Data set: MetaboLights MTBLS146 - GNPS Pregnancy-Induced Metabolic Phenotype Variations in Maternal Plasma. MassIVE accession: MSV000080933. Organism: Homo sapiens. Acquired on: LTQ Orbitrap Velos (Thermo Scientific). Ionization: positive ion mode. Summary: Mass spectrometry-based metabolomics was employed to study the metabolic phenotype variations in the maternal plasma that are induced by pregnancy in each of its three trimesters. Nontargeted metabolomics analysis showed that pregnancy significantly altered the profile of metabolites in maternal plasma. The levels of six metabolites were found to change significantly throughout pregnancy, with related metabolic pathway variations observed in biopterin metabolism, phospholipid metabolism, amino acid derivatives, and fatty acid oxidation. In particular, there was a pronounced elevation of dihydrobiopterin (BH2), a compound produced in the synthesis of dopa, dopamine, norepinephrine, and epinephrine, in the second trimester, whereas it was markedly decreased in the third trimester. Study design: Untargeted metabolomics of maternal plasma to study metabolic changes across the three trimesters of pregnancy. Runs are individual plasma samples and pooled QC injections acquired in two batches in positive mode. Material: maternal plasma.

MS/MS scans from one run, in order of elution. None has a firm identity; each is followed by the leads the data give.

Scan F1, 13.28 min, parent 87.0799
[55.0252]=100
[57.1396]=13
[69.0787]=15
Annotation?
Ion formula C5H11O+; adduct and structure open. A better scan would help confirm this. Much of the strong signal is not assigned to this ion.

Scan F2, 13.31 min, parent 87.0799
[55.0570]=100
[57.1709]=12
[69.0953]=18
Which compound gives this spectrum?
Ion formula probably C5H11O+. A better scan would help confirm this. Much of the strong signal is not assigned to this ion.

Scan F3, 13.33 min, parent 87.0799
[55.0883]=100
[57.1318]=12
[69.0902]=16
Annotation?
Ion formula C5H11O+; adduct and structure open. A better scan would help confirm this. Much of the strong signal is not assigned to this ion.

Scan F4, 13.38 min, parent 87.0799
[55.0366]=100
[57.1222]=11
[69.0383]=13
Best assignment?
Ion formula probably C5H11O+. A better scan would help confirm this. Much of the strong signal is not assigned to this ion.

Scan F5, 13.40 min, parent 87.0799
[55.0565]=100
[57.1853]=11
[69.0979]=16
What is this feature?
Ion formula probably C5H11O+. A better scan would help confirm this. Much of the strong signal is not assigned to this ion.

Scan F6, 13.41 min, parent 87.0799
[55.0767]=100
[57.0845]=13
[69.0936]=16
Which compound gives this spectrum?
Ion formula probably C5H11O+. A better scan would help confirm this. Much of the strong signal is not assigned to this ion.

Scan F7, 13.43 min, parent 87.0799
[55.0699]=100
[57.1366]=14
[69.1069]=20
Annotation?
Ion formula probably C5H11O+. A better scan would help confirm this. Much of the strong signal is not assigned to this ion.

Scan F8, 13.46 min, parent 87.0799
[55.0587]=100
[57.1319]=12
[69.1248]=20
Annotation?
Ion formula C5H11O+; adduct and structure open. A better scan would help confirm this. Much of the strong signal is not assigned to this ion.

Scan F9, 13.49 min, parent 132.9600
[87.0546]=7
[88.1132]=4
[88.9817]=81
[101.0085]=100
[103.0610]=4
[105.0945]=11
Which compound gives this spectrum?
Likely inorganic or metal-containing ion. A better scan would help confirm this. (p = 0.78)

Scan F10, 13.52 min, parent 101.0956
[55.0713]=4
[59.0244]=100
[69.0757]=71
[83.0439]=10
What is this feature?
Ion formula C6H13O+; adduct and structure open. A better scan would help confirm this. Much of the strong signal is not assigned to this ion.

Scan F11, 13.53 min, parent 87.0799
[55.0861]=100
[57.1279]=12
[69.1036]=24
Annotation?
Ion formula probably C5H11O+. A better scan would help confirm this. Much of the strong signal is not assigned to this ion.

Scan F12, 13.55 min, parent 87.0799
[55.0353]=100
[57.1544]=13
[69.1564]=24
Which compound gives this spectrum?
Ion formula C5H11O+; adduct and structure open. A better scan would help confirm this. Much of the strong signal is not assigned to this ion.

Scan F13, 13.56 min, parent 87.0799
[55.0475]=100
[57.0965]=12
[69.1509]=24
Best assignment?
Ion formula probably C5H11O+. A better scan would help confirm this. Much of the strong signal is not assigned to this ion.

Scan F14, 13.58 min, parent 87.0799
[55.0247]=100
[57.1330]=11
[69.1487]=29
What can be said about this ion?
Ion formula probably C5H11O+. A better scan would help confirm this. Much of the strong signal is not assigned to this ion.

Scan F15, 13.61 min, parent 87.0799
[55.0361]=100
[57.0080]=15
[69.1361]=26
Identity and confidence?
Ion formula probably C5H11O+. A better scan would help confirm this. Much of the strong signal is not assigned to this ion.

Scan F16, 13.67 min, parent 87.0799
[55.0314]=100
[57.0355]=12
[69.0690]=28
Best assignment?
Ion formula C5H11O+; adduct and structure open. A better scan would help confirm this. Much of the strong signal is not assigned to this ion.

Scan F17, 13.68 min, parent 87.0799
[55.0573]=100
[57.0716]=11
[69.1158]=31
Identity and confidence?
Ion formula C5H11O+; adduct and structure open. A better scan would help confirm this. Much of the strong signal is not assigned to this ion.

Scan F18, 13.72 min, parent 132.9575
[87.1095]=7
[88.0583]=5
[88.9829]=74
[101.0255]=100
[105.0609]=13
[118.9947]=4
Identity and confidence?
Likely inorganic or metal-containing ion. A better scan would help confirm this. (p = 0.64)

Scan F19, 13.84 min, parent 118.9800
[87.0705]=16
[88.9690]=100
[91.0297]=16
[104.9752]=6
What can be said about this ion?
Likely inorganic or metal-containing ion. (p = 0.80)

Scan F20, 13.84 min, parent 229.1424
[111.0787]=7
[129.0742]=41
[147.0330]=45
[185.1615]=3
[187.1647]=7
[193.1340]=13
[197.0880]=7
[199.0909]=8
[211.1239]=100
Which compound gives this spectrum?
Ion formula probably C12H21O4+. A better scan would help confirm this. Much of the strong signal is not assigned to this ion.

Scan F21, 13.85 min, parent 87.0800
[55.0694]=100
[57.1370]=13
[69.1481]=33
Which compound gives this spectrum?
Ion formula C5H11O+; adduct and structure open. A better scan would help confirm this. Much of the strong signal is not assigned to this ion.

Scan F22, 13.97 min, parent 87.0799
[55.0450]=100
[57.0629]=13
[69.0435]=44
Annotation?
Ion formula probably C5H11O+. A better scan would help confirm this. Much of the strong signal is not assigned to this ion.

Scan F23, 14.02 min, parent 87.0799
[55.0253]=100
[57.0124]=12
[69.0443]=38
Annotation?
Ion formula probably C5H11O+. A better scan would help confirm this. Much of the strong signal is not assigned to this ion.

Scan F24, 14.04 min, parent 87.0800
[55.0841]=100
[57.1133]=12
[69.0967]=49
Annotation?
Ion formula C5H11O+; adduct and structure open. A better scan would help confirm this. Much of the strong signal is not assigned to this ion.

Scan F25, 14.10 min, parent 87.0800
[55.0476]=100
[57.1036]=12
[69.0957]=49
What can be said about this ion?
Ion formula probably C5H11O+. A better scan would help confirm this. Much of the strong signal is not assigned to this ion.

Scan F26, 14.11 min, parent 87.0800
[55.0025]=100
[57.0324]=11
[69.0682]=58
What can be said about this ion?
Ion formula probably C5H11O+. A better scan would help confirm this. Much of the strong signal is not assigned to this ion.

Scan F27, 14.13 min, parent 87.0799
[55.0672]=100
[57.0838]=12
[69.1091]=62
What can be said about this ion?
Ion formula probably C5H11O+. A better scan would help confirm this. Much of the strong signal is not assigned to this ion.

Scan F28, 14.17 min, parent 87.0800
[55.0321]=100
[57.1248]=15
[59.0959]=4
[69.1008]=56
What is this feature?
Ion formula probably C5H11O+. A better scan would help confirm this. Much of the strong signal is not assigned to this ion.

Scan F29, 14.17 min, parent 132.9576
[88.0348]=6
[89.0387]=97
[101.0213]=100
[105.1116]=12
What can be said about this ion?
Likely inorganic or metal-containing ion. A better scan would help confirm this. (p = 0.58)
